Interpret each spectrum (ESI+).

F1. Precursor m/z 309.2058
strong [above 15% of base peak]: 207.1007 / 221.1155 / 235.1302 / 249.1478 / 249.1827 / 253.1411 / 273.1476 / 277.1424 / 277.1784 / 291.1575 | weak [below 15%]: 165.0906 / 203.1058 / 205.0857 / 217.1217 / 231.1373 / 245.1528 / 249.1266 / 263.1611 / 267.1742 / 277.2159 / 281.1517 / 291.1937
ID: The ion is C18H29O4+. This scan alone may not settle the call. Elutes at 8.7 min.

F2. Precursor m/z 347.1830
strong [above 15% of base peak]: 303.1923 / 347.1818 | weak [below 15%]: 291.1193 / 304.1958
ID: Tentative composition C18H28NaO5+. (p = 0.86). Elutes at 8.8 min.
Fragment ions: 291.1193 C14H20NaO5+ (loss of C4H8) | 303.1923 C17H28NaO3+ (loss of CO2) | 347.1818 C18H28NaO5+ precursor

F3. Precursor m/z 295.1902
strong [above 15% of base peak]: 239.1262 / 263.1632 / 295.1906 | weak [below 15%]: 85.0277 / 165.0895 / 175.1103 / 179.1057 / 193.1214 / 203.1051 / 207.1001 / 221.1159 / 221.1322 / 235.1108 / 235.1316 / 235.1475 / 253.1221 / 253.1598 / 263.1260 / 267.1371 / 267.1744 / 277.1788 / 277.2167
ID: Likely formula C17H26O4 ([M+H]+, ion C17H27O4+). (p = 0.80). Elutes at 8.8 min.
Fragment ions: 85.0277 C4H5O2+ | 165.0895 C10H13O2+ | 175.1103 C12H15O+ | 179.1057 C11H15O2+ | 193.1214 C12H17O2+ | 207.1001 C12H15O3+ (loss of C5H12O) | 221.1159 C13H17O3+ (loss of C4H10O) | 235.1316 C14H19O3+ (loss of C3H8O) | 239.1262 C13H19O4+ (loss of C4H8) | 263.1632 C16H23O3+ (loss of CH4O) | 277.1788 C17H25O3+ (loss of H2O) | 295.1906 C17H27O4+ precursor

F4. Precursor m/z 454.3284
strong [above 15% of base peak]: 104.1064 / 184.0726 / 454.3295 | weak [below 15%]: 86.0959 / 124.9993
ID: Likely the lipid LPC O-14:0 (C22H48NO6P, [M+H]+). (p = 0.79). Elutes at 8.8 min.
Fragment ions: 86.0959 C5H12N+ | 104.1064 C5H14NO+ | 184.0726 C5H15NO4P+ | 454.3295 C22H49NO6P+ precursor

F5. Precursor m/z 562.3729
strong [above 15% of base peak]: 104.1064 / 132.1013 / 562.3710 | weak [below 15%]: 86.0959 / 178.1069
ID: Tentatively LDGCC 22:6, CCC=CCC=CCC=CCC=CCC=CCC=CCCC(=O)OCC(O)COC(OCC[N+](C)(C)C)C(=O)[O-] or a related isomer (C32H51NO7, [M+H]+). (p = 0.66). Elutes at 8.9 min.
Chance of each structure for C32H51NO7 [M+H]+: LDGCC 22:6, CCC=CCC=CCC=CCC=CCC=CCC=CCCC(=O)OCC(O)COC(OCC[N+](C)(C)C)C(=O)[O-]: 66% | CCC=CCC=CCC=CCC=CCC=CCC=CCCC(=O)OC(CO)COC(OCC[N+](C)(C)C)C(=O)[O-] (in silico): 3% | other: 31%
Fragment ions: 104.1064 C5H14NO+ | 132.1013 C6H14NO2+ | 178.1069 C7H16NO4+ | 562.3710 C32H52NO7+ precursor

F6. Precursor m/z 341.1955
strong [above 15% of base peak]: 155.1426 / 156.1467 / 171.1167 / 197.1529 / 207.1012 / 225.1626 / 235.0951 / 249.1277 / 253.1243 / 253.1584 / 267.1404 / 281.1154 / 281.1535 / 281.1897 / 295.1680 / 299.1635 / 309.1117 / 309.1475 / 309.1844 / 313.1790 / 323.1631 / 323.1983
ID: The ion is C18H29O6+. This scan alone may not settle the call. Elutes at 8.9 min.

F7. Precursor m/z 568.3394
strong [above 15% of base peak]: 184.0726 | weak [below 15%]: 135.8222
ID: Likely the lipid LPC 22:6 (C30H50NO7P, [M+H]+). This scan alone may not settle the call. (p = 0.79). Elutes at 8.9 min.
Fragment ions: 184.0726 C5H15NO4P+

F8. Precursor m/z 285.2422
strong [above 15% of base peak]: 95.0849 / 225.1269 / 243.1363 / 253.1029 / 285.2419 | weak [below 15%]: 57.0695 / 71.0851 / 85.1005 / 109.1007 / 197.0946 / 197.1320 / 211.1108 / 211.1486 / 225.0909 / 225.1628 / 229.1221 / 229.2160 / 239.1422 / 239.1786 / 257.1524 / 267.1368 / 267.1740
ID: The ion is C17H33O3+. This scan alone may not settle the call. Elutes at 9.0 min.

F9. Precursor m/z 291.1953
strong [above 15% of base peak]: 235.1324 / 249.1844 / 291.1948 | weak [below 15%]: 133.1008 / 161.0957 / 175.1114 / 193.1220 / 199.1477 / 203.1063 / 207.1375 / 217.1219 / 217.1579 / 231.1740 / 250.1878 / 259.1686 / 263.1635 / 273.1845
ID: The ion is C18H27O3+. This scan alone may not settle the call. (p = 0.98). Elutes at 9.1 min.
Fragment ions: 161.0957 C11H13O+ | 175.1114 C12H15O+ | 193.1220 C12H17O2+ (loss of C6H10O) | 199.1477 C15H19+ (loss of C3H8O3) | 203.1063 C13H15O2+ (loss of C5H12O) | 207.1375 C13H19O2+ (loss of C5H8O) | 217.1219 C14H17O2+ (loss of C4H10O) | 235.1324 C14H19O3+ (loss of C4H8) | 249.1844 C16H25O2+ (loss of C2H2O) | 263.1635 C16H23O3+ (loss of C2H4) | 291.1948 C18H27O3+ precursor

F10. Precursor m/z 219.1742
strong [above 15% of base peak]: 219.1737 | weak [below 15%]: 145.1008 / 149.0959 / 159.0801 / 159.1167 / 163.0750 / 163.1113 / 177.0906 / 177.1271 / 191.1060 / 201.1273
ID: The ion is C15H23O+. Elutes at 9.1 min.

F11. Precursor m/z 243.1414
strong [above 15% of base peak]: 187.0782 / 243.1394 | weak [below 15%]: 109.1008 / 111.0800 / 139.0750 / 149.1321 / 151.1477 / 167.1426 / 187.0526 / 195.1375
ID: Likely formula C13H22O2S ([M+H]+, ion C13H23O2S+). (p = 0.73). Elutes at 9.2 min.
Fragment ions: 111.0800 C7H11O+ | 139.0750 C8H11O2+ | 187.0782 C9H15O2S+ (loss of C4H8) | 195.1375 C12H19O2+ (loss of CH4S) | 243.1394 C13H23O2S+ precursor

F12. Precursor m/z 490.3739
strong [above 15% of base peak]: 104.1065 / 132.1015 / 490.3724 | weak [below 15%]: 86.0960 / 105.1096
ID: Likely LDGCC 16:0, CCCCCCCCCCCCCCCC(=O)OCC(O)COC(OCC[N+](C)(C)C)C(=O)[O-] or a close isomer (C26H51NO7, [M+H]+). (p = 0.84). Elutes at 9.2 min.
Chance of each structure for C26H51NO7 [M+H]+: LDGCC 16:0, CCCCCCCCCCCCCCCC(=O)OCC(O)COC(OCC[N+](C)(C)C)C(=O)[O-]: 84% | other: 16%
Fragment ions: 104.1065 C5H14NO+ | 132.1015 C6H14NO2+ | 490.3724 C26H52NO7+ precursor

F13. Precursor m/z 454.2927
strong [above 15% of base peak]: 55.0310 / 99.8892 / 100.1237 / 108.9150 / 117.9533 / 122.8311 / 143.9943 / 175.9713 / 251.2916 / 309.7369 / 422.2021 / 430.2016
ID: Tentative composition C21H45NO7P+. Elutes at 9.2 min.

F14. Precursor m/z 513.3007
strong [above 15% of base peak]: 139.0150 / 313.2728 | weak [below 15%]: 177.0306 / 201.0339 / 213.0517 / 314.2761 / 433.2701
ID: Candidate ion formulas, none certain: C29H46NaO4S+ 0.15. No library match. Elutes at 9.3 min.

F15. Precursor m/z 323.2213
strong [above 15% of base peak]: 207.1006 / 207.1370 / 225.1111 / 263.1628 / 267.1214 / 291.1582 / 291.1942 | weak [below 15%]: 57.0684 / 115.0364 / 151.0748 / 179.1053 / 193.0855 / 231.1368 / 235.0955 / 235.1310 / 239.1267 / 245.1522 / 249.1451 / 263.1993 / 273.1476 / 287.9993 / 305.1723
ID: Tentative composition C19H31O4+. This scan alone may not settle the call. Elutes at 9.4 min.

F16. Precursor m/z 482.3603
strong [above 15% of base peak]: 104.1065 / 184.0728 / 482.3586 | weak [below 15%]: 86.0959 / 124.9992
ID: Likely the lipid LPC O-16:0 (C24H52NO6P, [M+H]+). (p = 0.84). Elutes at 9.5 min.
Fragment ions: 86.0959 C5H12N+ | 104.1065 C5H14NO+ | 184.0728 C5H15NO4P+ | 482.3586 C24H53NO6P+ precursor

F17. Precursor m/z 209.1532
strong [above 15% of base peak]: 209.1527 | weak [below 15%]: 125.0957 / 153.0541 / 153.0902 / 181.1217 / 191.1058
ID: Likely formula C13H20O2 ([M+H]+, ion C13H21O2+). (p = 0.79). Elutes at 9.5 min.
Fragment ions: 125.0957 C8H13O+ (loss of C5H8O) | 153.0902 C9H13O2+ (loss of C4H8) | 181.1217 C11H17O2+ (loss of C2H4) | 209.1527 C13H21O2+ precursor

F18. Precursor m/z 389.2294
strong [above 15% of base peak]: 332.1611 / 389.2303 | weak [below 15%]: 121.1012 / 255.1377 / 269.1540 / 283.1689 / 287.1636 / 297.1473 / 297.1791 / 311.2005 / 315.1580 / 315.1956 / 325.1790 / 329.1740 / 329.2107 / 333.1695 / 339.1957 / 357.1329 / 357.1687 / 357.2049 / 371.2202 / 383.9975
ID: Tentative composition C21H34NaO5+. This scan alone may not settle the call. Elutes at 9.5 min.

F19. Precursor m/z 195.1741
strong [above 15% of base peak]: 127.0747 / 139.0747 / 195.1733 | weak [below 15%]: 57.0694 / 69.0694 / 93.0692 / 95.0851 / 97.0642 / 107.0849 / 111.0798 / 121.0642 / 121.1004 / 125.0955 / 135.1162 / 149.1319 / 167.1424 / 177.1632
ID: Likely formula C13H22O ([M+H]+, ion C13H23O+). Elutes at 9.5 min.

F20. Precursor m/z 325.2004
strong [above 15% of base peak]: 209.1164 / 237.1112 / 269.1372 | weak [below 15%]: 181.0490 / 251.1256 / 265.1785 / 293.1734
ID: Likely formula C18H28O5 ([M+H]+, ion C18H29O5+). (p = 0.83). Elutes at 9.7 min.
Fragment ions: 209.1164 C12H17O3+ | 237.1112 C13H17O4+ (loss of C5H12O) | 269.1372 C14H21O5+ (loss of C4H8) | 293.1734 C17H25O4+ (loss of CH4O)

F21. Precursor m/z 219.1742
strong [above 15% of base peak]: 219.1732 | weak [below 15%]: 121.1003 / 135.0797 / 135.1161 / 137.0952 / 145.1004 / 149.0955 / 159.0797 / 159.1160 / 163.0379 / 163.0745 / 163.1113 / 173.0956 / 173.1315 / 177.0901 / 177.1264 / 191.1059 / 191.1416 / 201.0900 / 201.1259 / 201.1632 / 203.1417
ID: The ion is C15H23O+. (p = 1.00). Elutes at 9.7 min.
Fragment ions: 121.1003 C9H13+ (loss of C6H10O) | 135.0797 C9H11O+ (loss of C6H12) | 135.1161 C10H15+ (loss of C5H8O) | 137.0952 C9H13O+ (loss of C6H10) | 145.1004 C11H13+ (loss of C4H10O) | 149.0955 C10H13O+ (loss of C5H10) | 159.1160 C12H15+ (loss of C3H8O) | 163.1113 C11H15O+ (loss of C4H8) | 173.1315 C13H17+ (loss of C2H6O) | 177.1264 C12H17O+ (loss of C3H6) | 191.1416 C13H19O+ (loss of C2H4) | 201.1632 C15H21+ (loss of H2O) | 203.1417 C14H19O+ (loss of CH4) | 219.1732 C15H23O+ precursor

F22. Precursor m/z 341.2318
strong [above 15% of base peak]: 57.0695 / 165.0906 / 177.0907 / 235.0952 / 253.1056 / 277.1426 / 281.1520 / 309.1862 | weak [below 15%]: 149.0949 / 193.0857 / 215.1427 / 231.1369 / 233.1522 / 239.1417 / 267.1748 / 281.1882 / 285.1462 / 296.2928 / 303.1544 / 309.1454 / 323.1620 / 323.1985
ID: Tentative composition C19H33O5+. This spectrum alone may not be enough to confirm it. Elutes at 9.8 min.

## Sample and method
Source given for the study: environmental samples
Mass spectrometer: LTQ Orbitrap Elite
This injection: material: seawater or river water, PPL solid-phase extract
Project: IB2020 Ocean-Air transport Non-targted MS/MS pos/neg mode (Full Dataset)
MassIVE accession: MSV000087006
